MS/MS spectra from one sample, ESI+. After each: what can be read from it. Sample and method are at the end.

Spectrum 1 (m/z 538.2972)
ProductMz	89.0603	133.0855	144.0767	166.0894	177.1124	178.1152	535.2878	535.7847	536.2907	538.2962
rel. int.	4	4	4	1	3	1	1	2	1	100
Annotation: Low-mass fragments fit 144.0767 C5H10N3O2+, 89.0603 C4H9O2+. No confident formula. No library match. RT = 239 s

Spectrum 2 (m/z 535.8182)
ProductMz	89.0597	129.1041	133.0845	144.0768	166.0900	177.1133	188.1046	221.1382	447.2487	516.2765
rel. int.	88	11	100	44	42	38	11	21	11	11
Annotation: Low-mass fragments fit 144.0768 C5H10N3O2+, 89.0597 C4H9O2+. No confident formula. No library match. RT = 239 s

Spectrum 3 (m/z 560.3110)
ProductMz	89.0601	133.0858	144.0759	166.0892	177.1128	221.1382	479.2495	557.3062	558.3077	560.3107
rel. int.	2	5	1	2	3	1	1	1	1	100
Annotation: Low-mass fragments fit 133.0858 C6H13O3+, 89.0601 C4H9O2+. No confident formula. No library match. RT = 241 s

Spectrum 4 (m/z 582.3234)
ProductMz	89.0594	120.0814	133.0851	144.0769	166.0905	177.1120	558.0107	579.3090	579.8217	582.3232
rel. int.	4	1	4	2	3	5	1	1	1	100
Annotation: Low-mass fragments fit 144.0769 C5H10N3O2+, 120.0814 C8H10N+, 89.0594 C4H9O2+. No confident formula. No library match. RT = 244 s

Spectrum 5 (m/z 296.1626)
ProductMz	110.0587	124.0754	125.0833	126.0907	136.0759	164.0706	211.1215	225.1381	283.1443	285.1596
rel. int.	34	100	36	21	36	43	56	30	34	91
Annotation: Low-mass fragments fit 136.0759 C8H10NO+. No confident formula. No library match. RT = 245 s

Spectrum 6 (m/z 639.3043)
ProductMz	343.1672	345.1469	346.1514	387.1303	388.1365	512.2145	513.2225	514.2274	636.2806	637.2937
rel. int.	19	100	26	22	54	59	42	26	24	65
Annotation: Ion formula probably C33H43N4O9+. Likely class: Tetrapyrroles and derivatives. This scan alone may not settle the call. RT = 246 s

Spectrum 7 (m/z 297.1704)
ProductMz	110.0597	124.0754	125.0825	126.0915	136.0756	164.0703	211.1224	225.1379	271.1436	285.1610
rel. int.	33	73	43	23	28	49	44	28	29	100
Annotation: Low-mass fragments fit 136.0756 C8H10NO+, 126.0915 C7H12NO+, 124.0754 C7H10NO+. No confident formula. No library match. RT = 247 s

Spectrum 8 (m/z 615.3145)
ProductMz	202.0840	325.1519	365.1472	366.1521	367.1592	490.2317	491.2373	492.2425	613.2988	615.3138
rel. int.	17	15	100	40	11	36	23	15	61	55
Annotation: Fragment formulas: 365.1472 C19H22N2NaO4+, 202.0840 C10H13NNaO2+. [M+Na]+ of C33H44N4O6; best candidate, uncertain: Urobilinogen, CCC1=C(C)C(Cc2[nH]c(Cc3[nH]c(CC4NC(=O)C(C)=C4CC)c(C)c3CCC(=O)O)c(CCC(=O)O)c2C)NC1=O. Likely class: Tetrapyrroles and derivatives. RT = 247 s.
Structure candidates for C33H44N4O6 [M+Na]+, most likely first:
Urobilinogen, CCC1=C(C)C(Cc2[nH]c(Cc3[nH]c(CC4NC(=O)C(C)=C4CC)c(C)c3CCC(=O)O)c(CCC(=O)O)c2C)NC1=O: 62%
CCC1=C(C)C(Cc2[nH]c(Cc3[nH]c(CC4NC(=O)C(CC)=C4C)c(C)c3CCC(=O)O)c(CCC(=O)O)c2C)NC1=O: 5%
not listed: 33%

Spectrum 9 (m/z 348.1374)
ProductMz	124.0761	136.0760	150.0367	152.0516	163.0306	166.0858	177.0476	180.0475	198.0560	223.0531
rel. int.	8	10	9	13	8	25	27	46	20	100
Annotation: Low-mass fragments fit 136.0760 C8H10NO+, 124.0761 C7H10NO+. No confident formula. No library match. RT = 252 s

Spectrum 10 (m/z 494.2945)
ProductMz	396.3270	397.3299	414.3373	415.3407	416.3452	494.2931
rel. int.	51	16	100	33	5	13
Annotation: Neutral losses: SO3 to 414.3373. Fragments: 414.3373 C27H44NO2+, 396.3270 C27H42NO+. C27H44NO5S+; most likely C27H43NO5S as [M+H]+. No structure assigned. RT = 253 s

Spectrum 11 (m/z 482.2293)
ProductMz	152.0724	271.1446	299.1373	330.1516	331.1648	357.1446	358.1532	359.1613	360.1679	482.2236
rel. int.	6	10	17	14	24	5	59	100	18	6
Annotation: Fragments: 359.1613 C19H23N2O5+, 331.1648 C18H23N2O4+. C26H32N3O6+; most likely C26H31N3O6 as [M+H]+. No structure assigned. Likely class: Tetrapyrroles and derivatives. RT = 264 s

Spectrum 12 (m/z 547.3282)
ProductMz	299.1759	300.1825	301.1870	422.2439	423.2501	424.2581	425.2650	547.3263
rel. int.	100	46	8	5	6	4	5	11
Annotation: Fragments: 422.2439 C25H32N3O3+, 299.1759 C18H23N2O2+. C32H43N4O4+; most likely C32H42N4O4 as [M+H]+. No structure assigned. RT = 273 s

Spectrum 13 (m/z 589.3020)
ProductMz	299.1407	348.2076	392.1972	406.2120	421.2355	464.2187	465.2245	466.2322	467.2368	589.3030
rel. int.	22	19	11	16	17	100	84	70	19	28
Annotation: Main product ions: 466.2322 C26H32N3O5+, 464.2187 C26H30N3O5+. C33H41N4O6+; most likely C33H40N4O6 as [M+H]+. No structure assigned. Likely class: Tetrapyrroles and derivatives. RT = 275 s.
Structure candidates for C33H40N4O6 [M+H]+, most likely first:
CC=C1C(=CC2=NC(=Cc3[nH]c(CC4NC(=O)C(CC)=C4C)c(C)c3CCC(=O)O)C(CCC(=O)O)=C2C)NC(=O)C1C (in silico): 13%
not listed: 87%

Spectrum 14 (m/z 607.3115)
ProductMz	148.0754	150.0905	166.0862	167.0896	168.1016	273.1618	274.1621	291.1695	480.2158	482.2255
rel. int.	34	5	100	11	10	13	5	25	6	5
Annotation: Fragments: 291.1695 C16H23N2O3+, 168.1016 C9H14NO2+, 166.0862 C9H12NO2+, 148.0754 C9H10NO+. C33H43N4O7+; most likely C33H42N4O7 as [M+H]+. No structure assigned. Likely class: Tetrapyrroles and derivatives. RT = 284 s

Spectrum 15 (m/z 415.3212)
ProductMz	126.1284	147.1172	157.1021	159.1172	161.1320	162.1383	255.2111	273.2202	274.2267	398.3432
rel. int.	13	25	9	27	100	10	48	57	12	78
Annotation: Peaks explained: 273.2202 C19H29O+, 255.2111 C19H27+, 161.1320 C12H17+, 159.1172 C12H15+. C27H43O3+; most likely C27H42O3 as [M+H]+. No structure assigned. RT = 302 s.
Structure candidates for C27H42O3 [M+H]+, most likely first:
C=C1CCC2(OC1)OC1CC3C4CCC5CC(O)CCC5(C)C4CCC3(C)C1C2C: 22%
CC1COC23OC4CC5C6CCC7CC(O)CCC7(C)C6CCC5(C)C4C2(C)C3C1: 12%
not listed: 66%

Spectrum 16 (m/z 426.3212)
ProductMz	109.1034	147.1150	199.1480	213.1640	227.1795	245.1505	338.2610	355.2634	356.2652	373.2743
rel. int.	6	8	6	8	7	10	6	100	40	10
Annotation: Tentatively cholic acid, CC(CCC(=O)O)C1CCC2C3C(O)CC4CC(O)CCC4(C)C3CC(O)C12C or a related isomer (C24H40O5, [M+NH4]+). This scan alone may not settle the call. RT = 312 s.
Structure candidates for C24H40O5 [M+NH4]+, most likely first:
cholic acid, CC(CCC(=O)O)C1CCC2C3C(O)CC4CC(O)CCC4(C)C3CC(O)C12C: 22%
avicholic acid, CC(CCC(=O)O)C1C(O)CC2C3C(O)CC4CC(O)CCC4(C)C3CCC21C: 7%
1,3,12-Trihydroxycholan-24-oic acid, CC(CCC(=O)O)C1CCC2C3CCC4CC(O)CC(O)C4(C)C3CC(O)C12C: 6%
Cygnocholic acid, CC(CCC(=O)O)C1CC(O)C2C3C(O)CC4CC(O)CCC4(C)C3CCC12C: 4%
1beta,3alpha,7alpha-Trihydroxy-5beta-cholan-24-oic Acid, CC(CCC(=O)O)C1CCC2C3C(O)CC4CC(O)CC(O)C4(C)C3CCC12C: 4%
not listed: 57%

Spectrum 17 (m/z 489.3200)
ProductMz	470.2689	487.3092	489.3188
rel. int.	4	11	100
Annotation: Ion formula probably C27H46NaO6+. This scan alone may not settle the call. RT = 316 s

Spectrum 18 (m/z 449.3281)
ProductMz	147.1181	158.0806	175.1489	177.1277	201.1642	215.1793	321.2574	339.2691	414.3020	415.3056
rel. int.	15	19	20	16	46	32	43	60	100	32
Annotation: Assigned ions: 339.2691 C24H35O+, 201.1642 C15H21+. Ion formula probably C27H45O5+. RT = 316 s.
Structure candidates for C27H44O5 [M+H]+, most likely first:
CC(CCC(=O)OCC(O)CO)C1CCC2C3CC=C4CC(O)CCC4(C)C3CCC12C (in silico): 13%
not listed: 87%

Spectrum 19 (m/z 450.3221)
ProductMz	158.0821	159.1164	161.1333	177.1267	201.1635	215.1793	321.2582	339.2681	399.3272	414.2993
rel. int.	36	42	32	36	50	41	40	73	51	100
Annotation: Neutral losses: 2 H2O to 414.2993. Assigned ions: 414.2993 C26H40NO3+, 339.2681 C24H35O+, 321.2582 C24H33+, 215.1793 C16H23+, 201.1635 C15H21+, 159.1164 C12H15+. Likely Glycoursodeoxycholic acid, CC(CCC(=O)NCC(=O)O)C1CCC2C3C(O)CC4CC(O)CCC4(C)C3CCC12C (C26H43NO5, [M+H]+). Likely class: Steroids and steroid derivatives. RT = 317 s.
Structure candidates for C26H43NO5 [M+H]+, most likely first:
Glycoursodeoxycholic acid, CC(CCC(=O)NCC(=O)O)C1CCC2C3C(O)CC4CC(O)CCC4(C)C3CCC12C: 81%
glycodeoxycholic acid, CC(CCC(=O)NCC(=O)O)C1CCC2C3CCC4CC(O)CCC4(C)C3CC(O)C12C: 3%
not listed: 16%

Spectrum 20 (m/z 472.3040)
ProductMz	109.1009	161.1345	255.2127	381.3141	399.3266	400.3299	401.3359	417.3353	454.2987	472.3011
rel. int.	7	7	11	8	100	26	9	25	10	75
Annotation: The ion is C26H43NNaO5+. This scan alone may not settle the call. Much of the strong signal is not assigned to this ion. RT = 318 s

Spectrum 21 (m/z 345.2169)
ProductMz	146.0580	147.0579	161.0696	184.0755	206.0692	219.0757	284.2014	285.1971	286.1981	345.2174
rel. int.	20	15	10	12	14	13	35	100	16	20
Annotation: Main product ions: 285.1971 C18H25N2O+, 284.2014 C19H26NO+, 219.0757 C11H11N2O3+, 184.0755 C12H10NO+. C20H29N2O3+; most likely C20H28N2O3 as [M+H]+. No structure assigned. RT = 319 s

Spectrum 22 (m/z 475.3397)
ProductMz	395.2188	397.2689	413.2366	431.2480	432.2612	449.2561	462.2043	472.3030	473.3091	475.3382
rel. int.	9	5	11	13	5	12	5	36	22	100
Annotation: Ion formula probably C27H48NaO5+. This ion alone may not settle the call. RT = 321 s

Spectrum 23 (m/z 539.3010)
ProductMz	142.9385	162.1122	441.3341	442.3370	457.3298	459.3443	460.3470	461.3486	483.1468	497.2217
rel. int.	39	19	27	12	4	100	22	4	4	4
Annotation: Neutral losses: SO3 to 459.3443. C27H48NaO7S+; most likely C27H48O7S as [M+Na]+. No structure assigned. Likely class: Steroids and steroid derivatives. This ion alone may not settle the call. RT = 326 s

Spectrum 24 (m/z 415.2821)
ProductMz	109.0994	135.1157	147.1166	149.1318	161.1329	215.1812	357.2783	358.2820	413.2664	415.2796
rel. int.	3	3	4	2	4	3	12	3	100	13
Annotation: Fragments: 357.2783 C24H37O2+, 147.1166 C11H15+. The ion is C24H40NaO4+. RT = 335 s

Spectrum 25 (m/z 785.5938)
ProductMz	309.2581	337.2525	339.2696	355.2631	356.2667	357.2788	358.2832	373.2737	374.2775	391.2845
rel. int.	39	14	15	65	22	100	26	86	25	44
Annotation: Assigned ions: 373.2737 C24H37O3+, 357.2788 C24H37O2+. Ion formula probably C48H81O8+. RT = 336 s

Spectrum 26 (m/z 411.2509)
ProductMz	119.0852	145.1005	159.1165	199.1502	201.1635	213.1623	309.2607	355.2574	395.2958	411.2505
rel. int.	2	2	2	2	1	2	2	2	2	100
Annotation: Fragments: 159.1165 C12H15+, 145.1005 C11H13+. Ion formula probably C24H36NaO4+. RT = 340 s

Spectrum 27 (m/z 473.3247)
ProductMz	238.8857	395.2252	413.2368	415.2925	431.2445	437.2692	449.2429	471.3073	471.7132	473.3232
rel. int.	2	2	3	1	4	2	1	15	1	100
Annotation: Ion formula probably C27H46NaO5+. This scan alone may not settle the call. RT = 360 s

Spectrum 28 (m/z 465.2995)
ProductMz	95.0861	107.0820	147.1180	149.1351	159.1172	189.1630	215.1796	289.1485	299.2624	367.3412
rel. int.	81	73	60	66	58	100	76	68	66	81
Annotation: Fragment formulas: 215.1796 C16H23+, 189.1630 C14H21+, 159.1172 C12H15+, 95.0861 C7H11+. Ion formula probably C30H41O4+. RT = 364 s

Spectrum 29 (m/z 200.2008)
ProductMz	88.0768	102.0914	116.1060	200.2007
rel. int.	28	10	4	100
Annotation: The ion is C12H26NO+. This scan alone may not settle the call. RT = 368 s

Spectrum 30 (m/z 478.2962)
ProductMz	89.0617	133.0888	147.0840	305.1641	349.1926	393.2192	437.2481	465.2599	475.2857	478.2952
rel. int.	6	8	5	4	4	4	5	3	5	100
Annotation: No confident formula. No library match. RT = 369 s

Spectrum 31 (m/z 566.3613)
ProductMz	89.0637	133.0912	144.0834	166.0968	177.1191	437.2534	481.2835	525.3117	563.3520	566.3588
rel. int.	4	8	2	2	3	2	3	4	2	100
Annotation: Low-mass fragments fit 166.0968 C8H12N3O+. No confident formula. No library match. RT = 372 s

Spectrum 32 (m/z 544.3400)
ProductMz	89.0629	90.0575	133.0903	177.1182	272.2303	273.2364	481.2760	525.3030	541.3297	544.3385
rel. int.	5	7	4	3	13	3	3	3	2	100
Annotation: Ion formula probably C33H47NNaO4+. This ion alone may not settle the call. RT = 373 s

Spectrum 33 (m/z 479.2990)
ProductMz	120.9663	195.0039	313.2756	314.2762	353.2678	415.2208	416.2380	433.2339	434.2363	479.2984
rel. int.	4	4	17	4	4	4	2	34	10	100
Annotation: Ion formula probably C25H44NaO7+. This ion alone may not settle the call. RT = 384 s

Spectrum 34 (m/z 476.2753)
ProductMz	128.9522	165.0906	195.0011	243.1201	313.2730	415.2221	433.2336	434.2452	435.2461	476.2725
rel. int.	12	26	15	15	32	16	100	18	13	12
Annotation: Fragments: 433.2336 C19H39NaO7P+, 313.2730 C19H37O3+, 165.0906 C10H13O2+. Likely the lipid LPE 16:0 (C21H44NO7P, [M+Na]+). RT = 386 s

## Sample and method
Sample origin: Homo sapiens
Mass spectrometer: maXis
Preparation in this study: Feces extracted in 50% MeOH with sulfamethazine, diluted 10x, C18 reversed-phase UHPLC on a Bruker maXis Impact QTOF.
This injection: material: feces; clinical group: HIV infection with opioid and methamphetamine addiction; method: C18 RP-UHPLC, Bruker maXis Impact; extract: 50% methanol; treatment: with buffer
Study: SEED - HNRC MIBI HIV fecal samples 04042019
